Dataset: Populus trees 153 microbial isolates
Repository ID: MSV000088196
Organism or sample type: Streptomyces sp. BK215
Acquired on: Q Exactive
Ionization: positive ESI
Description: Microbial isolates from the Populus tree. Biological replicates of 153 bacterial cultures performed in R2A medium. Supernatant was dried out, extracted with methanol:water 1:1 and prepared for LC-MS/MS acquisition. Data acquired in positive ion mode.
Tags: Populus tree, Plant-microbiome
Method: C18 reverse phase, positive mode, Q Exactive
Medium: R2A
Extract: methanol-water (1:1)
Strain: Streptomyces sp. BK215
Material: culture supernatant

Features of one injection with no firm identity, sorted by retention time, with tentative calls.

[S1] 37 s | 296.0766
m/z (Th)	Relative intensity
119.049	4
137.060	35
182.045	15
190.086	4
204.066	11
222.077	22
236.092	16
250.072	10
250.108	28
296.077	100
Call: Ion C13H14NO7+, likely [M+H]+ of C13H13NO7; structure open.
Peaks: 119.049 C8H7O+; 137.060 C8H9O2+; 182.045 C8H8NO4+; 190.086 C11H12NO2+; 204.066 C11H10NO3+ (loss of C2H4O4); 222.077 C11H12NO4+ (loss of C2H2O3); 250.072 C12H12NO5+ (loss of CH2O2); 296.077 C13H14NO7+ (precursor)

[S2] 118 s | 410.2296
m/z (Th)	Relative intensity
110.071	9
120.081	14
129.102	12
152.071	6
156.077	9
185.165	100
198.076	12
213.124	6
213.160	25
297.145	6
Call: Tentative composition C20H32N3O6+.
Peaks: 110.071 C5H8N3+; 152.071 C8H10NO2+; 156.077 C6H10N3O2+; 185.165 C10H21N2O+; 198.076 C9H12NO4+; 213.124 C10H17N2O3+; 213.160 C11H21N2O2+; 297.145 C14H21N2O5+

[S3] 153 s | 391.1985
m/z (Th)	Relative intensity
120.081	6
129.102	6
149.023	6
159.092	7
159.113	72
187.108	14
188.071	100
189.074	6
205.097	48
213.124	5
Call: [M+H]+ of C19H26N4O5; a weak lead is CC(C)C(NC(=O)C(N)CO)C(=O)NC(Cc1c[nH]c2ccccc12)C(=O)O or something close to it.
Ranked candidates for C19H26N4O5 [M+H]+: CC(C)C(N)C(=O)NC(CO)C(=O)NC(Cc1c[nH]c2ccccc12)C(=O)O: 21%; CC(C)C(NC(=O)C(N)CO)C(=O)NC(Cc1c[nH]c2ccccc12)C(=O)O: 3%; other: 76%
Peaks: 149.023 C8H5O3+; 159.092 C10H11N2+; 159.113 C7H15N2O2+; 187.108 C8H15N2O3+; 188.071 C11H10NO2+; 205.097 C11H13N2O2+; 213.124 C10H17N2O3+

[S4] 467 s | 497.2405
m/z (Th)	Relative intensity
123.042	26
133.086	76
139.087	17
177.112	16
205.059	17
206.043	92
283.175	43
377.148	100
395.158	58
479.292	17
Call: Tentative composition C29H34N2NaO4+. This ion alone may not settle the call.
Peaks: 123.042 C5H8NaO2+; 139.087 C7H11N2O+; 205.059 C8H10N2NaO3+; 206.043 C8H9NNaO4+; 377.148 C20H22N2NaO4+

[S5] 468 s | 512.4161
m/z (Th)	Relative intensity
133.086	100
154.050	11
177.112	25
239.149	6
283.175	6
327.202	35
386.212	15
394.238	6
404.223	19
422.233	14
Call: Ion C26H58NO8+, likely [M+NH4]+ of C26H54O8; structure open.
Ranked candidates for C26H54O8 [M+NH4]+: Dodecylheptaglycol, CCCCCCCCCCCCOCCOCCOCCOCCOCCOCCOCCO: 38%; CCCCCCCCCCC(C)OCCOCCOCCOCCOCCOCCOCCO (in silico): 4%; CCCCCCCC(CCCC)OCCOCCOCCOCCOCCOCCOCCO: 4%; other: 54%
Peaks: 133.086 C6H13O3+; 154.050 C7H8NO3+; 177.112 C8H17O4+; 239.149 C10H23O6+; 283.175 C12H27O7+; 327.202 C14H31O8+
